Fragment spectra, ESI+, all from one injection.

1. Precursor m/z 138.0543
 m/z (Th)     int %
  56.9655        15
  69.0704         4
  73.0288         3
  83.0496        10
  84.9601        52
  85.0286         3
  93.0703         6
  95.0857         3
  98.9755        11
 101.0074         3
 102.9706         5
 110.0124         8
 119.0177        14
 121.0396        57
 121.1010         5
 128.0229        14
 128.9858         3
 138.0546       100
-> Tentative composition C7H8NO2+. Much of the strong signal is not assigned to this ion. tR 89 s.

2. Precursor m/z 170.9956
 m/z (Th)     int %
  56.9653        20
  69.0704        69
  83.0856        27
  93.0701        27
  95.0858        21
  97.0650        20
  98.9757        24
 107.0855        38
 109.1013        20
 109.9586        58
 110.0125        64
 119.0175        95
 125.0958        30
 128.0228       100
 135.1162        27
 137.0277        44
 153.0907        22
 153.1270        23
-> Not annotated. tR 89 s.

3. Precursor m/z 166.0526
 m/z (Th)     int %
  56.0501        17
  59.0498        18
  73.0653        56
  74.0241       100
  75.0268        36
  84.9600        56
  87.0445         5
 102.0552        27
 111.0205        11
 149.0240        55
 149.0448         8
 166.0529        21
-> [M+H]+ of C5H11NO3S, probably Methionine sulfoxide, C[S+]([O-])CCC(N)C(=O)O. Class: Carboxylic acids and derivatives. Estimated probability 0.80. tR 95 s.
Annotated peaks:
- 166.0529 C5H12NO3S+ precursor
- 102.0552 C4H8NO2+ from *CCC(N)C(=O)O
- 87.0445 C4H7O2+ loss of CH5NOS
- 74.0241 C2H4NO2+ loss of C3H8OS
- 73.0653 C4H9O+ loss of CH3NO2S
- 59.0498 C3H7O+ loss of C2H5NO2S
- 56.0501 C3H6N+ loss of C2H6O3S
Structure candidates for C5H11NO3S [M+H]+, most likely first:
- Methionine sulfoxide, C[S+]([O-])CCC(N)C(=O)O, p=80%
- none of these, p=20%

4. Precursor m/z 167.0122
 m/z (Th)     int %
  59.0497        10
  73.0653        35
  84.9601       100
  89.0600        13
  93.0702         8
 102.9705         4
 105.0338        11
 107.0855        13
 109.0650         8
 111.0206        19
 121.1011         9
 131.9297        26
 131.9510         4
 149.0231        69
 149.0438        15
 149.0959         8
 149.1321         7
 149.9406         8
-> Fragments with one fitting formula: 59.0497 C3H7O+. tR 159 s.

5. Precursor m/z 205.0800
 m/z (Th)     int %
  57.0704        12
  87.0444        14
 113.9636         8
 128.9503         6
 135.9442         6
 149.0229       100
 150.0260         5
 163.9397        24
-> Unassigned. tR 200 s.

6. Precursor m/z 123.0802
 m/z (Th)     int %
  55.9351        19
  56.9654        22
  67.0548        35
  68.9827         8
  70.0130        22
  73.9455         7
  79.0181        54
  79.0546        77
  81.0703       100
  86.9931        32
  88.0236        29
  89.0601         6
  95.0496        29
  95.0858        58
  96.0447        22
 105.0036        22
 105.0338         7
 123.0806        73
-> Likely formula C8H10O ([M+H]+, ion C8H11O+). Estimated probability 0.82. tR 223 s.
Annotated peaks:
- 123.0806 C8H11O+ precursor
- 95.0858 C7H11+ loss of CO
- 95.0496 C6H7O+ loss of C2H4
- 81.0703 C6H9+ loss of C2H2O
- 79.0546 C6H7+ loss of C2H4O
- 79.0181 C5H3O+ loss of C3H8
- 67.0548 C5H7+ loss of C3H4O

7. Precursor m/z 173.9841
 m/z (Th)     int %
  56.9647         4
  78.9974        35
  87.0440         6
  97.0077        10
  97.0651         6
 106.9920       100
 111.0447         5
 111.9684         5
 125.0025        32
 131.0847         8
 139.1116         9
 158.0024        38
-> Not annotated. tR 358 s.

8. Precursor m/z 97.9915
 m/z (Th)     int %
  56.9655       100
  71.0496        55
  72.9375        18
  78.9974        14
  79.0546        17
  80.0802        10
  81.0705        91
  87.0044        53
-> Unassigned. tR 403 s.

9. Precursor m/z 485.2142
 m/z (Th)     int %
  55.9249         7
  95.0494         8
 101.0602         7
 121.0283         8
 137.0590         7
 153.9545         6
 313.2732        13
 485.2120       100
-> The ion is C25H34NaO8+. Class: Diarylheptanoids. This ion alone may not settle the call. Estimated probability 0.98. tR 483 s.
Annotated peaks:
- 485.2120 C25H34NaO8+ precursor
- 137.0590 C8H9O2+
- 121.0283 C7H5O2+
- 101.0602 C5H9O2+
- 95.0494 C6H7O+

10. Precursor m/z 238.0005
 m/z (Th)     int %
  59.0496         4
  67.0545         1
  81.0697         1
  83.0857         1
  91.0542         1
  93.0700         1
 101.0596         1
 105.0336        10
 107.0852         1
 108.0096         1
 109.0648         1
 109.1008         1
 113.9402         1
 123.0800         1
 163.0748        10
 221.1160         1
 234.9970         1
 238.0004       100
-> Fragments with one fitting formula: 59.0496 C3H7O+. tR 496 s.

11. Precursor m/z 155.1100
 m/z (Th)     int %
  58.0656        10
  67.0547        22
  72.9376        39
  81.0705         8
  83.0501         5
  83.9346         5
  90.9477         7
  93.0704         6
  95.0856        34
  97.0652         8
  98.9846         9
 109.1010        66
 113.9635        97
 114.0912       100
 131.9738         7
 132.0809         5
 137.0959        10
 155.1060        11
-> Unassigned. tR 547 s.

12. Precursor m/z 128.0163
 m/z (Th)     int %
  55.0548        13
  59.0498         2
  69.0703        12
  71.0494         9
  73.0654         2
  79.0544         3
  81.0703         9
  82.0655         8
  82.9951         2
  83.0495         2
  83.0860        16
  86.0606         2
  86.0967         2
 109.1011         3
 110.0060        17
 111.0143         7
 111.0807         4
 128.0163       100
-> [M+H]+ of C5H5NOS; best candidate, uncertain: Pyrithione, On1ccccc1=S. tR 573 s.

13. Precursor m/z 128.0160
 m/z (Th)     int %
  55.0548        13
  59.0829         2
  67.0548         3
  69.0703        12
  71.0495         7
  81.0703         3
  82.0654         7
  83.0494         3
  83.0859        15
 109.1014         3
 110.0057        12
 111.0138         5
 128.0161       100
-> The ion is C5H6NOS+. tR 633 s.

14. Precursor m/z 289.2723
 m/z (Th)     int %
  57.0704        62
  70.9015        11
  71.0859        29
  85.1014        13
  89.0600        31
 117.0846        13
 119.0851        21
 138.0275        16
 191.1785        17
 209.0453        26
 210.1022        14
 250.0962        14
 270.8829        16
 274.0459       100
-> Likely formula C17H36O3 ([M+H]+, ion C17H37O3+). tR 639 s.

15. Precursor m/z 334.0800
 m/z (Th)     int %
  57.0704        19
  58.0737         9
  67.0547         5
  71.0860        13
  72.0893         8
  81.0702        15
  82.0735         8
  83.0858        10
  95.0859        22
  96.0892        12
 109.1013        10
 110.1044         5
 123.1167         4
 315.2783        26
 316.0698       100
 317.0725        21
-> Precursor loses H2O to 316.0698. Fragments with one fitting formula: 109.1013 C8H13+, 95.0859 C7H11+, 83.0858 C6H11+, 81.0702 C6H9+, 71.0860 C5H11+, 57.0704 C4H9+. Formula candidates: C17H21BrNO+, score 0.44. tR 681 s.

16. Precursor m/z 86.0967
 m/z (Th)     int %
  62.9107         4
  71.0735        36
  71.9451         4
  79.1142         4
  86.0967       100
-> Tentative composition C5H12N+. Estimated probability 0.54. tR 695 s.
Structure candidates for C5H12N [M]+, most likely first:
- n,n,n-trimethylethenaminium, C=C[N+](C)(C)C, p=30%
- none of these, p=70%

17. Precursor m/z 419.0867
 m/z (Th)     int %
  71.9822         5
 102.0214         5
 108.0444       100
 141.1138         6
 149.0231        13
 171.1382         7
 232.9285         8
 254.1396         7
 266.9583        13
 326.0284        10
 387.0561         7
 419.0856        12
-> Likely inorganic or metal-containing ion. This scan alone may not settle the call. Estimated probability 0.72. tR 900 s.

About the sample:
Organisms in the study include: Bacteria, Fungi
Acquired on: Q Exactive Plus
Preparation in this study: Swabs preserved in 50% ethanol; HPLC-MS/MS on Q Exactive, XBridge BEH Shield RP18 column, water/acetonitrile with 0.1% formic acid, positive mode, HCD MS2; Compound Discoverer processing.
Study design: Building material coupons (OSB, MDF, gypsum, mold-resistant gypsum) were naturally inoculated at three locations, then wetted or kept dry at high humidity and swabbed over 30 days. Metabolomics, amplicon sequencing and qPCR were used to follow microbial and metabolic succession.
Material: building material coupon swab
Setting: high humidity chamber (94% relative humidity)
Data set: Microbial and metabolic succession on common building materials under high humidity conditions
Keywords: metabolomics, built environment
